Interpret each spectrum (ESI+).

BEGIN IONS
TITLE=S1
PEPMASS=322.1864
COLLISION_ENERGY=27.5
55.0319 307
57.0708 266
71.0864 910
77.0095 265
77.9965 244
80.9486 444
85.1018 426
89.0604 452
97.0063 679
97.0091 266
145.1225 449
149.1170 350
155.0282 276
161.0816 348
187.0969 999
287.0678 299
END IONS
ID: Best ion formula, uncertain: C14H28NO7+. This spectrum alone may not be enough to confirm it. Retention 2.4 min.
Fragment ions: 187.0969 C9H15O4+ | 161.0816 C7H13O4+ | 149.1170 C7H17O3+ | 145.1225 C8H17O2+ | 89.0604 C4H9O2+ | 85.1018 C6H13+ | 71.0864 C5H11+ | 57.0708 C4H9+

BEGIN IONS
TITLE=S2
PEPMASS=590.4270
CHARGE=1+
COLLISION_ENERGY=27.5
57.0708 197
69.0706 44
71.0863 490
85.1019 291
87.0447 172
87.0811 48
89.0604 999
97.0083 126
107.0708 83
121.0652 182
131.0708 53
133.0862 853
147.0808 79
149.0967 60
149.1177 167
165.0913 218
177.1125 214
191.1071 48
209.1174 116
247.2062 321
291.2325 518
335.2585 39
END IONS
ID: [M+NH4]+ of C31H56O9; a weak lead is CCCCCCCCCc1ccc(OCCOCCOCCOCCOCCOCCOCCOCCO)cc1 or something close to it. Class: Phenol ethers. Retention 2.3 min.
Fragment ions: 291.2325 C19H31O2+ | 247.2062 C17H27O+ | 209.1174 C12H17O3+ | 191.1071 C12H15O2+ | 165.0913 C10H13O2+ | 149.1177 C7H17O3+ | 149.0967 C10H13O+ | 147.0808 C10H11O+ | 131.0708 C6H11O3+ | 121.0652 C8H9O+ | 107.0708 C4H11O3+ | 87.0811 C5H11O+ | 87.0447 C4H7O2+ | 85.1019 C6H13+ | 71.0863 C5H11+ | 69.0706 C5H9+ | 57.0708 C4H9+
Possible structures for C31H56O9 [M+NH4]+ (probability): 30% CCCCCCCCCc1ccc(OCCOCCOCCOCCOCCOCCOCCOCCO)cc1 | 20% CCCCCCC(C)(C)c1ccc(OCCOCCOCCOCCOCCOCCOCCOCCO)cc1 | 50% not listed

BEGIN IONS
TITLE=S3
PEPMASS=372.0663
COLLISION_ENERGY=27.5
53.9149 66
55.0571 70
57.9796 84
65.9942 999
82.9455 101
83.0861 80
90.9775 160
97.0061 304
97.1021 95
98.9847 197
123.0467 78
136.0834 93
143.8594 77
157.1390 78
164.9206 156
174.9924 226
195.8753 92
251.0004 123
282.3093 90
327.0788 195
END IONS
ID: Reads as inorganic or metal-containing ion. This scan alone may not settle the call. The spectrum may be mixed. Retention 2.4 min.

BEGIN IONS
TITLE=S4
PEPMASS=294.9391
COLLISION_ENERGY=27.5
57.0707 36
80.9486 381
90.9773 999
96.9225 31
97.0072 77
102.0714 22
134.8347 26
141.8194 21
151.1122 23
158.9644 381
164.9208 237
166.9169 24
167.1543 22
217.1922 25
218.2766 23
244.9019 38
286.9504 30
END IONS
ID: Reads as inorganic or metal-containing ion. The spectrum may be mixed. Retention 2.2 min.

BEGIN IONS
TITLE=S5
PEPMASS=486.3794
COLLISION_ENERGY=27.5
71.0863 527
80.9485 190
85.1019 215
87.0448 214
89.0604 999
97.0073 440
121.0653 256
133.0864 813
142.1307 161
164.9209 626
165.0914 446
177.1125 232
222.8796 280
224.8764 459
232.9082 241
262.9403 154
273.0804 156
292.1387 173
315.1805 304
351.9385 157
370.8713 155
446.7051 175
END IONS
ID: Best ion formula, uncertain: C27H52NO6+. Retention 2.4 min.
Fragment ions: 315.1805 C16H27O6+ | 165.0914 C10H13O2+ | 121.0653 C8H9O+ | 87.0448 C4H7O2+ | 85.1019 C6H13+ | 71.0863 C5H11+

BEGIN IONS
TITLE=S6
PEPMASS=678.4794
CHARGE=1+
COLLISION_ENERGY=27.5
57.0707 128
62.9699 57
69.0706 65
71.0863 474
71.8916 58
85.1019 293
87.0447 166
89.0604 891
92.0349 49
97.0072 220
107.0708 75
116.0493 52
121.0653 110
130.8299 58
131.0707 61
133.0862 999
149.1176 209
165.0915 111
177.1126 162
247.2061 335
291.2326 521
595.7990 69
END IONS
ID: [M+NH4]+ of C35H64O11; a weak lead is CC(C)CCCCCCc1ccc(OCCOCCOCCOCCOCCOCCOCCOCCOCCOCCO)cc1 or something close to it. Class: Phenol ethers. Retention 2.2 min.
Fragment ions: 291.2326 C19H31O2+ | 247.2061 C17H27O+ | 177.1126 C8H17O4+ | 165.0915 C10H13O2+ | 149.1176 C7H17O3+ | 133.0862 C6H13O3+ | 131.0707 C6H11O3+ | 121.0653 C8H9O+ | 107.0708 C4H11O3+ | 89.0604 C4H9O2+ | 87.0447 C4H7O2+ | 85.1019 C6H13+ | 71.0863 C5H11+ | 69.0706 C5H9+ | 57.0707 C4H9+
Possible structures for C35H64O11 [M+NH4]+ (probability): 29% CCCCCCCCCc1ccc(OCCOCCOCCOCCOCCOCCOCCOCCOCCOCCO)cc1 | 14% CCCCCCC(C)(C)c1ccc(OCCOCCOCCOCCOCCOCCOCCOCCOCCOCCO)cc1 | 6% CC(C)C(C)CC(C)(C)c1ccc(OCCOCCOCCOCCOCCOCCOCCOCCOCCOCCO)cc1 | 3% CC(C)CCCCCCc1ccc(OCCOCCOCCOCCOCCOCCOCCOCCOCCOCCO)cc1 | 48% not listed

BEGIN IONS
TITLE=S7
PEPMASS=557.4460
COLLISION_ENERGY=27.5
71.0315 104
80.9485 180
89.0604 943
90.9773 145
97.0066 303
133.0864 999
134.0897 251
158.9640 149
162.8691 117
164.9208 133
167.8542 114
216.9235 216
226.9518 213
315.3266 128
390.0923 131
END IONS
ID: [M+NH4]+ of C28H58O9; a weak lead is Octaethylene glycol monododecyl ether, CCCCCCCCCCCCOCCOCCOCCOCCOCCOCCOCCOCCO or something close to it. Class: Organooxygen compounds. What was isolated is the M+1 isotope of that ion. Retention 2.4 min.

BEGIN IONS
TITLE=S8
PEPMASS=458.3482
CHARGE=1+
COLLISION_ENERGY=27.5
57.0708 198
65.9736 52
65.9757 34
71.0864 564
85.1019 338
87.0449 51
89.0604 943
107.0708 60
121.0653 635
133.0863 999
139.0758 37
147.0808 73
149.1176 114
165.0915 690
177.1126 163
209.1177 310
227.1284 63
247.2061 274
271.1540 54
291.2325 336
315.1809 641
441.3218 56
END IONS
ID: [M+NH4]+ of C25H44O6; a weak lead is CCCCCCCCCc1ccc(OCCOCCOCCOCCOCCO)cc1 or something close to it. Class: Benzene and substituted derivatives. Retention 2.5 min.
Fragment ions: 441.3218 C25H45O6+ | 315.1809 C16H27O6+ | 271.1540 C14H23O5+ | 247.2061 C17H27O+ | 227.1284 C12H19O4+ | 209.1177 C12H17O3+ | 165.0915 C10H13O2+ | 149.1176 C7H17O3+ | 147.0808 C10H11O+ | 121.0653 C8H9O+ | 107.0708 C4H11O3+ | 87.0449 C4H7O2+ | 85.1019 C6H13+ | 71.0864 C5H11+ | 57.0708 C4H9+
Possible structures for C25H44O6 [M+NH4]+ (probability): 28% CCCCCCC(C)(C)c1ccc(OCCOCCOCCOCCOCCO)cc1 | 14% CCCCCCCCCc1ccc(OCCOCCOCCOCCOCCO)cc1 | 58% not listed

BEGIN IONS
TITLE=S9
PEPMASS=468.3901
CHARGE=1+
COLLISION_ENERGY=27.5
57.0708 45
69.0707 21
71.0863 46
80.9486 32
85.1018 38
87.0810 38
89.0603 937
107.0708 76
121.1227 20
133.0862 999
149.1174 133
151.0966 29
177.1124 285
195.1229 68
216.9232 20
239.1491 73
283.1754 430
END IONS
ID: Likely formula C24H50O7 ([M+NH4]+, ion C24H54NO7+). Class: Organooxygen compounds. Retention 2.3 min.
Fragment ions: 283.1754 C12H27O7+ | 239.1491 C10H23O6+ | 195.1229 C8H19O5+ | 149.1174 C7H17O3+ | 107.0708 C4H11O3+ | 71.0863 C5H11+ | 57.0708 C4H9+
Possible structures for C24H50O7 [M+NH4]+ (probability): 19% Hexaethylene glycol monododecyl ether, CCCCCCCCCCCCOCCOCCOCCOCCOCCOCCO | 81% not listed

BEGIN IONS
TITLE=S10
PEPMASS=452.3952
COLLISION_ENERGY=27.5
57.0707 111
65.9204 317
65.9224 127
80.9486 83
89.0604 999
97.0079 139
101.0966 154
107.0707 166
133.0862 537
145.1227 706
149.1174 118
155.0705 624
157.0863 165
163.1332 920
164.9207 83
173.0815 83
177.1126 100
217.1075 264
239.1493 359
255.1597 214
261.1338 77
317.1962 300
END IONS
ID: Likely formula C24H50O6 ([M+NH4]+, ion C24H54NO6+). The spectrum may be mixed. Retention 2.5 min.
Fragment ions: 239.1493 C10H23O6+ | 173.0815 C8H13O4+ | 163.1332 C8H19O3+ | 157.0863 C8H13O3+ | 155.0705 C8H11O3+ | 149.1174 C7H17O3+ | 145.1227 C8H17O2+ | 107.0707 C4H11O3+ | 101.0966 C6H13O+ | 57.0707 C4H9+
Possible structures for C24H50O6 [M+NH4]+ (probability): 19% CCCCCCCCCCCCCCOCCOCCOCCOCCOCCO | 9% CCCCCCCCCCOCCOCCOCCOCCOCCOCCCC | 72% not listed

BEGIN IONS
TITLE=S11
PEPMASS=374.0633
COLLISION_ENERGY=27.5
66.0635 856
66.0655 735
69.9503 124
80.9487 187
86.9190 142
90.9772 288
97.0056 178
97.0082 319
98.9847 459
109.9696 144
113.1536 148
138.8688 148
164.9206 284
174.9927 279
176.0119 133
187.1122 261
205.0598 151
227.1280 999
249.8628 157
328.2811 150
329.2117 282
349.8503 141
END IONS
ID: Reads as inorganic or metal-containing ion. This scan alone may not settle the call. The spectrum may be mixed. Retention 2.3 min.

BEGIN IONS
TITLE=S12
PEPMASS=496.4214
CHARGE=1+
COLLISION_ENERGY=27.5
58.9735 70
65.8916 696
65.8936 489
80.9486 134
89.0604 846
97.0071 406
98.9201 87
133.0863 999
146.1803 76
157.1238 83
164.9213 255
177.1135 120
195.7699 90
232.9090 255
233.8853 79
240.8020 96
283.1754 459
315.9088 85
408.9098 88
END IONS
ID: Likely formula C26H54O7 ([M+NH4]+, ion C26H58NO7+). This scan alone may not settle the call. Retention 2.3 min.
Fragment ions: 283.1754 C12H27O7+
Possible structures for C26H54O7 [M+NH4]+ (probability): 28% 3,6,9,12,15,18-Hexaoxadotriacontan-1-ol, CCCCCCCCCCCCCCOCCOCCOCCOCCOCCOCCO | 5% CCCCCCCCCCCCC(C)OCCOCCOCCOCCOCCOCCO (in silico) | 67% not listed

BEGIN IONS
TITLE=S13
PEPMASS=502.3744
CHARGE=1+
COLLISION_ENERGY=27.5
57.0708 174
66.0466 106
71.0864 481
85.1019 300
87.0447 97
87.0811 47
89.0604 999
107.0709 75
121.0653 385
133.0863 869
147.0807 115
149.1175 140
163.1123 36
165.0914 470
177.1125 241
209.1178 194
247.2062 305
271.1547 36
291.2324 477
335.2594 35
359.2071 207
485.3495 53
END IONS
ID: [M+NH4]+ of C27H48O7; a weak lead is CCCCCCCCCc1ccc(OCCOCCOCCOCCOCCOCCO)cc1 or something close to it. Class: Phenol ethers. Retention 2.4 min.
Fragment ions: 485.3495 C27H49O7+ | 359.2071 C18H31O7+ | 247.2062 C17H27O+ | 209.1178 C12H17O3+ | 165.0914 C10H13O2+ | 149.1175 C7H17O3+ | 147.0807 C10H11O+ | 121.0653 C8H9O+ | 107.0709 C4H11O3+ | 87.0811 C5H11O+ | 87.0447 C4H7O2+ | 85.1019 C6H13+ | 71.0864 C5H11+ | 57.0708 C4H9+
Possible structures for C27H48O7 [M+NH4]+ (probability): 41% CCCCCCCCCc1ccc(OCCOCCOCCOCCOCCOCCO)cc1 | 15% CCCCCCC(C)(C)c1ccc(OCCOCCOCCOCCOCCOCCO)cc1 | 5% CCCCCCCCCc1ccccc1OCCOCCOCCOCCOCCOCCO | 39% not listed

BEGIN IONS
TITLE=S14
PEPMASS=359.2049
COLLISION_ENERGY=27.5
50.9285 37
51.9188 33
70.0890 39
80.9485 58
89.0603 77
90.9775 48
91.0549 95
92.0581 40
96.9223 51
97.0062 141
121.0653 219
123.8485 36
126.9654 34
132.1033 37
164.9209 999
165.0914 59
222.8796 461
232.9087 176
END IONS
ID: Ion formula C21H28NO4+; adduct and structure open. What was isolated is the M+1 isotope of that ion. Retention 2.4 min.

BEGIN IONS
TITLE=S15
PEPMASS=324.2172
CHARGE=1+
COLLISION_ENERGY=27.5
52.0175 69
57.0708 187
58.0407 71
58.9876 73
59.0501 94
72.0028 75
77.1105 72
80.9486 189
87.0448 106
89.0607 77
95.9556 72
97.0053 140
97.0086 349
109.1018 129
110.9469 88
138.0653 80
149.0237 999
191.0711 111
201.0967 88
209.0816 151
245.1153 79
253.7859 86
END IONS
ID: Ion formula C18H30NO4+; adduct and structure open. Class: Benzene and substituted derivatives. This scan alone may not settle the call. Retention 2.4 min.
Fragment ions: 209.0816 C11H13O4+ | 149.0237 C8H5O3+ | 109.1018 C8H13+ | 87.0448 C4H7O2+ | 59.0501 C3H7O+ | 57.0708 C4H9+
Possible structures for C18H26O4 [M+NH4]+ (probability): 13% 2-O-heptyl 1-O-propyl benzene-1,2-dicarboxylate, CCCCCCCOC(=O)c1ccccc1C(=O)OCCC | 5% CCCOC(=O)c1ccccc1C(=O)OC(C(C)C)C(C)C | 4% 4-O-heptyl 1-O-propyl benzene-1,4-dicarboxylate, CCCCCCCOC(=O)c1ccc(C(=O)OCCC)cc1 | 78% not listed

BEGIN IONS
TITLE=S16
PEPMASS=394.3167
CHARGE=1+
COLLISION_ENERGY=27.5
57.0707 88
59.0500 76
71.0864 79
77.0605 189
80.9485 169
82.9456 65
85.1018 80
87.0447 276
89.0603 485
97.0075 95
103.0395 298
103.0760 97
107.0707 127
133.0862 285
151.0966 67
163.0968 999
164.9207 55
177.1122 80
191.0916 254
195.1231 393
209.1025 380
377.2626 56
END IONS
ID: Likely formula C20H40O6 ([M+NH4]+, ion C20H44NO6+). Retention 2.3 min.
Fragment ions: 209.1025 C8H17O6+ | 195.1231 C8H19O5+ | 191.0916 C8H15O5+ | 177.1122 C8H17O4+ | 163.0968 C7H15O4+ | 151.0966 C6H15O4+ | 133.0862 C6H13O3+ | 107.0707 C4H11O3+ | 103.0760 C5H11O2+ | 103.0395 C4H7O3+ | 89.0603 C4H9O2+ | 87.0447 C4H7O2+ | 85.1018 C6H13+ | 77.0605 C3H9O2+ | 71.0864 C5H11+ | 59.0500 C3H7O+ | 57.0707 C4H9+
Possible structures for C20H40O6 [M+NH4]+ (probability): 11% 2-[2-[2-(2-dodecoxyethoxy)ethoxy]ethoxy]acetic acid, CCCCCCCCCCCCOCCOCCOCCOCC(=O)O | 9% CCCCCCCCCCCCOC(=O)COCCOCCOCCO (in silico) | 80% not listed

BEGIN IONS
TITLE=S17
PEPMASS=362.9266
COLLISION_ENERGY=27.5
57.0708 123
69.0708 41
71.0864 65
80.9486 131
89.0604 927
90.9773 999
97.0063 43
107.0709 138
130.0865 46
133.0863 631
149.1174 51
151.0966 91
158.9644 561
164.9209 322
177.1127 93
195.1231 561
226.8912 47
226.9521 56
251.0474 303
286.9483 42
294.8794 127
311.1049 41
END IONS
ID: Likely salt cluster ion: C5H5O10Na6+. This scan alone may not settle the call. The spectrum may be mixed. Retention 2.5 min.

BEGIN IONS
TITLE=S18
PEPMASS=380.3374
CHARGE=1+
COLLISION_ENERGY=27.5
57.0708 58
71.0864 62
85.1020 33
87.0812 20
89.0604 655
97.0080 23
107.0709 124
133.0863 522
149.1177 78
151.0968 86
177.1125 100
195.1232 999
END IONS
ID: [M+NH4]+ of C20H42O5; a weak lead is 3,6,9,12-Tetraoxatetracosan-1-ol, CCCCCCCCCCCCOCCOCCOCCOCCO or something close to it. Class: Organooxygen compounds. Retention 2.5 min.
Fragment ions: 195.1232 C8H19O5+ | 151.0968 C6H15O4+ | 149.1177 C7H17O3+ | 107.0709 C4H11O3+ | 71.0864 C5H11+ | 57.0708 C4H9+
Possible structures for C20H42O5 [M+NH4]+ (probability): 69% 3,6,9,12-Tetraoxatetracosan-1-ol, CCCCCCCCCCCCOCCOCCOCCOCCO | 9% 2-[2-[2-(2-dodecan-2-yloxyethoxy)ethoxy]ethoxy]ethanol, CCCCCCCCCCC(C)OCCOCCOCCOCCO | 6% 2-[2-[2-(2-dodecan-3-yloxyethoxy)ethoxy]ethoxy]ethanol, CCCCCCCCCC(CC)OCCOCCOCCOCCO | 16% not listed

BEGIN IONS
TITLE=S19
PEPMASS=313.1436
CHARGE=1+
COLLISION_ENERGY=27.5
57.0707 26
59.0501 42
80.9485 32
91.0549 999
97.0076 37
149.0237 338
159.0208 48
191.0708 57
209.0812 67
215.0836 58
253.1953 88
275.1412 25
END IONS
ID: Likely Benzyl butyl phthalate, CCCCOC(=O)c1ccccc1C(=O)OCc1ccccc1 or a close isomer (C19H20O4, [M+H]+). Class: Benzene and substituted derivatives. Retention 2.2 min.
Fragment ions: 209.0812 C11H13O4+ | 191.0708 C11H11O3+ | 149.0237 C8H5O3+ | 91.0549 C7H7+ | 59.0501 C3H7O+
Possible structures for C19H20O4 [M+H]+ (probability): 83% Benzyl butyl phthalate, CCCCOC(=O)c1ccccc1C(=O)OCc1ccccc1 | 17% not listed

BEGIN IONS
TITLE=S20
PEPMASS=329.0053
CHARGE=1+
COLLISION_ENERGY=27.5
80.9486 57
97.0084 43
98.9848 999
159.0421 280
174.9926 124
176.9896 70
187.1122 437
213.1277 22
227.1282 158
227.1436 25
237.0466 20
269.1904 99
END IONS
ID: Best ion formula, uncertain: C9H19Cl3O4P+. What was isolated is the M+2 isotope of that ion. The spectrum may be mixed. Retention 2.2 min.

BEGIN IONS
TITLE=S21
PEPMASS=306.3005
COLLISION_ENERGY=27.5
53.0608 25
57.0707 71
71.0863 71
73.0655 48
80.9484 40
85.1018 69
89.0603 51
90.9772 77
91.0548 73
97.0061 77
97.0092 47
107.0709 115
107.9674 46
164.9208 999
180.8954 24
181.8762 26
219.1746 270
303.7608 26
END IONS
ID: Likely formula C17H36O3 ([M+NH4]+, ion C17H40NO3+). Much of the strong signal is not assigned to this ion. Retention 2.3 min.

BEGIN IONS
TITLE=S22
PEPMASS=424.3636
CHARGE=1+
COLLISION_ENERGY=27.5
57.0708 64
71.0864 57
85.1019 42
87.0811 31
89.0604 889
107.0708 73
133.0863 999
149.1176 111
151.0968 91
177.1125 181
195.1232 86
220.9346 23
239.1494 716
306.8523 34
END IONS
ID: Likely Laureth-5, CCCCCCCCCCCCOCCOCCOCCOCCOCCO or a close isomer (C22H46O6, [M+NH4]+). Class: Organooxygen compounds. Retention 2.4 min.
Fragment ions: 239.1494 C10H23O6+ | 195.1232 C8H19O5+ | 151.0968 C6H15O4+ | 149.1176 C7H17O3+ | 107.0708 C4H11O3+ | 85.1019 C6H13+ | 71.0864 C5H11+ | 57.0708 C4H9+
Possible structures for C22H46O6 [M+NH4]+ (probability): 48% Laureth-5, CCCCCCCCCCCCOCCOCCOCCOCCOCCO | 17% CCCCCCCCCCC(C)OCCOCCOCCOCCOCCO | 9% CCCCCCCCCC(CC)OCCOCCOCCOCCOCCO | 4% CCCCCCCC(CCCC)OCCOCCOCCOCCOCCO | 22% not listed

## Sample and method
MS platform: Thermo Q Exactive Orbitrap
This injection: run type: blank; method: ACN phase; reversed phase C18; positive mode
Title: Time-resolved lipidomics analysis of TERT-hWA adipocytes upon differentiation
